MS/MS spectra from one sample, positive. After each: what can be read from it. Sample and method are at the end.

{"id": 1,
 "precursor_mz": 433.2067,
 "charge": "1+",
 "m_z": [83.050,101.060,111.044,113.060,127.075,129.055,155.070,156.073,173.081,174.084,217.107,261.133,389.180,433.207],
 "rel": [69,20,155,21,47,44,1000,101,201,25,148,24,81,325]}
[M+H]+ of C20H32O10; best candidate, uncertain: 1,4,7,14,17,20-hexaoxacyclohexacosane-8,13,21,26-tetrone, O=C1CCCCC(=O)OCCOCCOC(=O)CCCCC(=O)OCCOCCO1. Likely class: Carboxylic acids and derivatives. RT 472 s.
Peak formulas, by exact mass: 433.207: C20H33O10+ precursor | 389.180: C18H29O9+ (loss of C2H4O) | 217.107: C10H17O5+ | 173.081: C8H13O4+ | 155.070: C8H11O3+ | 129.055: C6H9O3+ | 127.075: C7H11O2+ | 111.044: C6H7O2+ | 83.050: C5H7O+
Ranked candidates for C20H32O10 [M+H]+: 1,4,7,14,17,20-hexaoxacyclohexacosane-8,13,21,26-tetrone, O=C1CCCCC(=O)OCCOCCOC(=O)CCCCC(=O)OCCOCCO1 0.67 | not listed 0.33

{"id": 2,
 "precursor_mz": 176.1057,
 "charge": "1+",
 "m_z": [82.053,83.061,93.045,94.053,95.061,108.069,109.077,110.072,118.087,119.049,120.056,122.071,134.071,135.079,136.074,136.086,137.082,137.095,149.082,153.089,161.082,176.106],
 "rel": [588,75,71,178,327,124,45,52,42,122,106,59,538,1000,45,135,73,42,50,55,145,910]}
Ion formula probably C9H15NNaO+. Another ion of the same compound would help confirm this. RT 472 s.
Peak formulas, by exact mass: 176.106: C9H15NNaO+ precursor | 137.095: C7H14NaO+ (loss of C2HN) | 135.079: C7H12NaO+ (loss of C2H3N)

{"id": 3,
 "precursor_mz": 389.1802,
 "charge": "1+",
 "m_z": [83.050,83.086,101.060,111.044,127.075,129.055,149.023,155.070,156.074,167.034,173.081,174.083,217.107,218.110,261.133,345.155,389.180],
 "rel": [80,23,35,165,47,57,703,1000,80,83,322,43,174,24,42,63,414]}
[M+H]+ of C18H28O9; best candidate, uncertain: 1,4,7,14,17-pentaoxacyclotricosane-8,13,18,23-tetrone, O=C1CCCCC(=O)OCCOC(=O)CCCCC(=O)OCCOCCO1. RT 473 s.
Peak formulas, by exact mass: 389.180: C18H29O9+ precursor | 345.155: C16H25O8+ (loss of C2H4O) | 261.133: C12H21O6+ | 217.107: C10H17O5+ | 173.081: C8H13O4+ | 167.034: C8H7O4+ | 155.070: C8H11O3+ | 149.023: C8H5O3+ | 129.055: C6H9O3+ | 127.075: C7H11O2+ | 111.044: C6H7O2+ | 83.050: C5H7O+
Ranked candidates for C18H28O9 [M+H]+: 1,4,7,14,17-pentaoxacyclotricosane-8,13,18,23-tetrone, O=C1CCCCC(=O)OCCOC(=O)CCCCC(=O)OCCOCCO1 0.65 | not listed 0.35

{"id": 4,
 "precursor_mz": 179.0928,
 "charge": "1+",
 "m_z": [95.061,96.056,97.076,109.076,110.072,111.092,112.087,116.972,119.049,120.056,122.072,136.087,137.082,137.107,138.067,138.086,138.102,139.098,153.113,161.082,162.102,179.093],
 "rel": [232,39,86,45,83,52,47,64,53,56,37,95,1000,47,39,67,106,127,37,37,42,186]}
Likely formula C8H10N4O ([M+H]+, ion C8H11N4O+). RT 474 s.
Peak formulas, by exact mass: 179.093: C8H11N4O+ precursor | 137.082: C6H9N4+ (loss of C2H2O) | 136.087: C7H10N3+ (loss of HNCO) | 120.056: C6H6N3+ (loss of C2H5NO) | 112.087: C5H10N3+ (loss of C3HNO) | 111.092: C6H11N2+ (loss of C2N2O) | 110.072: C5H8N3+ (loss of C3H3NO) | 109.076: C6H9N2+ (loss of C2H2N2O) | 97.076: C5H9N2+ (loss of C3H2N2O) | 95.061: C5H7N2+ (loss of C3H4N2O)

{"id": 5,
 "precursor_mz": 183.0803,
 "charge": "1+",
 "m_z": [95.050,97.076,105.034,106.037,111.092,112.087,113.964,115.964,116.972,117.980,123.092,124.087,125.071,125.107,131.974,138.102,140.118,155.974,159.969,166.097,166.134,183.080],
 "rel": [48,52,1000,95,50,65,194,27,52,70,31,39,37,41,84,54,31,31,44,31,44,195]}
Tentatively Benzophenone, O=C(c1ccccc1)c1ccccc1 or a related isomer (C13H10O, [M+H]+). RT 474 s.
Peak formulas, by exact mass: 183.080: C13H11O+ precursor | 105.034: C7H5O+ (loss of C6H6) | 95.050: C6H7O+ (loss of C7H4)
Ranked candidates for C13H10O [M+H]+: Benzophenone, O=C(c1ccccc1)c1ccccc1 0.50 | 1-phenylhepta-3,5-diyn-1-one, CC#CC#CCC(=O)c1ccccc1 0.04 | not listed 0.46

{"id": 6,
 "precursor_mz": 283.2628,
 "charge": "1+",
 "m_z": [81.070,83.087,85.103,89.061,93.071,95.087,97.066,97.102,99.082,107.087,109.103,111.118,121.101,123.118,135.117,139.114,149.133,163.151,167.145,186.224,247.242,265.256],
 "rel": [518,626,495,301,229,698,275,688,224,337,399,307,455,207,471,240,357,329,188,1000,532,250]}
Ion formula C18H35O2+; adduct and structure open. A better scan would help confirm this. RT 474 s.
Peak formulas, by exact mass: 265.256: C18H33O+ (loss of H2O) | 247.242: C18H31+ (loss of 2 H2O) | 149.133: C11H17+ | 139.114: C9H15O+ | 135.117: C10H15+ | 123.118: C9H15+ | 121.101: C9H13+ | 111.118: C8H15+ | 109.103: C8H13+ | 107.087: C8H11+ | 99.082: C6H11O+ | 97.102: C7H13+ | 97.066: C6H9O+ | 95.087: C7H11+ | 93.071: C7H9+ | 85.103: C6H13+ | 83.087: C6H11+ | 81.070: C6H9+

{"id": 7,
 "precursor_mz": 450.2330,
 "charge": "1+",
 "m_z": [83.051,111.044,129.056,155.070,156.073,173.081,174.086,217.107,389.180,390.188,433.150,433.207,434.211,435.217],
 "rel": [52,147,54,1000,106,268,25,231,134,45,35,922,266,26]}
[M+NH4]+ of C20H32O10, probably 1,4,7,14,17,20-hexaoxacyclohexacosane-8,13,21,26-tetrone, O=C1CCCCC(=O)OCCOCCOC(=O)CCCCC(=O)OCCOCCO1. RT 474 s.
Peak formulas, by exact mass: 433.207: C20H33O10+ (loss of NH3) | 389.180: C18H29O9+ (loss of C2H7NO) | 217.107: C10H17O5+ | 173.081: C8H13O4+ | 155.070: C8H11O3+ | 129.056: C6H9O3+ | 111.044: C6H7O2+ | 83.051: C5H7O+
Ranked candidates for C20H32O10 [M+NH4]+: 1,4,7,14,17,20-hexaoxacyclohexacosane-8,13,21,26-tetrone, O=C1CCCCC(=O)OCCOCCOC(=O)CCCCC(=O)OCCOCCO1 0.74 | not listed 0.26

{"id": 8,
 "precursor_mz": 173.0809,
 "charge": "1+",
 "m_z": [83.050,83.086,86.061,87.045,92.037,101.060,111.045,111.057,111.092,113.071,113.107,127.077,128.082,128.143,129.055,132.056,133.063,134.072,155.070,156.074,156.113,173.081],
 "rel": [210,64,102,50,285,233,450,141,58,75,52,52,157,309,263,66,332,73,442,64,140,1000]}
Ion formula C8H13O4+; adduct and structure open. May be an in-source fragment. RT 477 s.

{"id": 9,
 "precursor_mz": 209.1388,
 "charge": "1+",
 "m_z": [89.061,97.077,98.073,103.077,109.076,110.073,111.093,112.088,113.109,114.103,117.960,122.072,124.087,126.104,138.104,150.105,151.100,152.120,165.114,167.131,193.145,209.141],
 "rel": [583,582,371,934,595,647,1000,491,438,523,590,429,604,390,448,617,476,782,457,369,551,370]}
Low-mass fragments fit 113.109 C6H13N2+, 111.093 C6H11N2+, 109.076 C6H9N2+, 103.077 C5H11O2+, 97.077 C5H9N2+, 89.061 C4H9O2+. RT 477 s.

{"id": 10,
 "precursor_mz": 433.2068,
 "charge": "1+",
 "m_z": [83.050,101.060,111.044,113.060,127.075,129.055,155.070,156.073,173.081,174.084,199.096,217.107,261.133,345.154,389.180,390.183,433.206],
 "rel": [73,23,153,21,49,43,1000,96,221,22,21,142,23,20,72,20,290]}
[M+H]+ of C20H32O10; best candidate, uncertain: 1,4,7,14,17,20-hexaoxacyclohexacosane-8,13,21,26-tetrone, O=C1CCCCC(=O)OCCOCCOC(=O)CCCCC(=O)OCCOCCO1. RT 478 s.
Peak formulas, by exact mass: 433.206: C20H33O10+ precursor | 389.180: C18H29O9+ (loss of C2H4O) | 217.107: C10H17O5+ | 173.081: C8H13O4+ | 155.070: C8H11O3+ | 129.055: C6H9O3+ | 127.075: C7H11O2+ | 111.044: C6H7O2+ | 83.050: C5H7O+
Ranked candidates for C20H32O10 [M+H]+: 1,4,7,14,17,20-hexaoxacyclohexacosane-8,13,21,26-tetrone, O=C1CCCCC(=O)OCCOCCOC(=O)CCCCC(=O)OCCOCCO1 0.67 | not listed 0.33

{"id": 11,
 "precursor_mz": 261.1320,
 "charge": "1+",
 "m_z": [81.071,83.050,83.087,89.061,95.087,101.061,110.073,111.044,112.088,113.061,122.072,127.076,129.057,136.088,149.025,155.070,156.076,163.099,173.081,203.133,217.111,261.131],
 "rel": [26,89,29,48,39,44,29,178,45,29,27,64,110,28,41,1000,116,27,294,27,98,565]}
Reads as magnesium adduct ion (MgC12H19N3O2+). RT 478 s.

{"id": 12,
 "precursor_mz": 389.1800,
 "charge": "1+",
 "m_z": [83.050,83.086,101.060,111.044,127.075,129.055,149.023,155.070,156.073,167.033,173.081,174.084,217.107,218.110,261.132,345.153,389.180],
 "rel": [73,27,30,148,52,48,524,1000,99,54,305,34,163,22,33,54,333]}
[M+H]+ of C18H28O9; best candidate, uncertain: 1,4,7,14,17-pentaoxacyclotricosane-8,13,18,23-tetrone, O=C1CCCCC(=O)OCCOC(=O)CCCCC(=O)OCCOCCO1. RT 479 s.
Peak formulas, by exact mass: 389.180: C18H29O9+ precursor | 217.107: C10H17O5+ | 173.081: C8H13O4+ | 167.033: C8H7O4+ | 155.070: C8H11O3+ | 149.023: C8H5O3+ | 129.055: C6H9O3+ | 127.075: C7H11O2+ | 111.044: C6H7O2+ | 83.050: C5H7O+
Ranked candidates for C18H28O9 [M+H]+: 1,4,7,14,17-pentaoxacyclotricosane-8,13,18,23-tetrone, O=C1CCCCC(=O)OCCOC(=O)CCCCC(=O)OCCOCCO1 0.65 | not listed 0.35

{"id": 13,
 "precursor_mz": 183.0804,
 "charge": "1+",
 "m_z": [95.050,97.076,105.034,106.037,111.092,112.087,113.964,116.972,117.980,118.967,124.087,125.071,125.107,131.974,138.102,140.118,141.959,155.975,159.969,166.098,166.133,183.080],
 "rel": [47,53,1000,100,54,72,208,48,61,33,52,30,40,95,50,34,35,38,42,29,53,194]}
Tentatively Benzophenone, O=C(c1ccccc1)c1ccccc1 or a related isomer (C13H10O, [M+H]+). RT 479 s.
Peak formulas, by exact mass: 183.080: C13H11O+ precursor | 105.034: C7H5O+ (loss of C6H6) | 95.050: C6H7O+ (loss of C7H4)
Ranked candidates for C13H10O [M+H]+: Benzophenone, O=C(c1ccccc1)c1ccccc1 0.50 | 1-phenylhepta-3,5-diyn-1-one, CC#CC#CCC(=O)c1ccccc1 0.04 | not listed 0.46

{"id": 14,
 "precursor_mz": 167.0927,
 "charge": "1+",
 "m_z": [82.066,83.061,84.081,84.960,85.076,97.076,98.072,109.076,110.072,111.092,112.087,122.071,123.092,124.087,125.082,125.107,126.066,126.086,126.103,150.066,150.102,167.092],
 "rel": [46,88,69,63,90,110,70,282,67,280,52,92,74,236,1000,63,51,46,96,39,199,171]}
Likely formula C7H10N4O ([M+H]+, ion C7H11N4O+). RT 480 s.
Peak formulas, by exact mass: 167.092: C7H11N4O+ precursor | 126.066: C5H8N3O+ (loss of C2H3N) | 125.082: C5H9N4+ (loss of C2H2O) | 124.087: C6H10N3+ (loss of HNCO) | 122.071: C6H8N3+ (loss of CH3NO) | 112.087: C5H10N3+ (loss of C2HNO) | 111.092: C6H11N2+ (loss of CN2O) | 110.072: C5H8N3+ (loss of C2H3NO) | 109.076: C6H9N2+ (loss of CH2N2O) | 98.072: C4H8N3+ (loss of C3H3NO) | 97.076: C5H9N2+ (loss of C2H2N2O) | 85.076: C4H9N2+ (loss of C3H2N2O) | 84.081: C5H10N+ (loss of C2HN3O) | 83.061: C4H7N2+ (loss of C3H4N2O) | 82.066: C5H8N+ (loss of C2H3N3O)
Ranked candidates for C7H10N4O [M+H]+: CC(=O)Nc1nc(C)nc(C)n1 (in silico) 0.09 | CC(=O)Nc1nnc(C)c(C)n1 (in silico) 0.05 | N-(4-amino-2-methylpyrimidin-5-yl)acetamide, CC(=O)Nc1cnc(C)nc1N 0.04 | not listed 0.82

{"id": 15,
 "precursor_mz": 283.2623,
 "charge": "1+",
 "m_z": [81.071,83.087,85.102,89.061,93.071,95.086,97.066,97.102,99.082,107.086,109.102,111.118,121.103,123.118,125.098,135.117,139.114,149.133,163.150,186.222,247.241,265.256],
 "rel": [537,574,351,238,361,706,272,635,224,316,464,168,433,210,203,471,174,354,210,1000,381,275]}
Ion formula probably C18H35O2+. A better scan would help confirm this. RT 480 s.
Peak formulas, by exact mass: 149.133: C11H17+ | 139.114: C9H15O+ | 135.117: C10H15+ | 125.098: C8H13O+ | 123.118: C9H15+ | 121.103: C9H13+ | 111.118: C8H15+ | 109.102: C8H13+ | 107.086: C8H11+ | 99.082: C6H11O+ | 97.102: C7H13+ | 97.066: C6H9O+ | 95.086: C7H11+ | 93.071: C7H9+ | 85.102: C6H13+ | 83.087: C6H11+ | 81.071: C6H9+

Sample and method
Organism or sample type: Homo sapiens
Mass spectrometer: Q Exactive
Study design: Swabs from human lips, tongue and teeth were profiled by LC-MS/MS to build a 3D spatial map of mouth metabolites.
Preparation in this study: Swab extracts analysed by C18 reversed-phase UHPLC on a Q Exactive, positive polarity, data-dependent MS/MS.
Material: mouth swab
Method: C18 RP-UHPLC, Q Exactive, positive mode
Title: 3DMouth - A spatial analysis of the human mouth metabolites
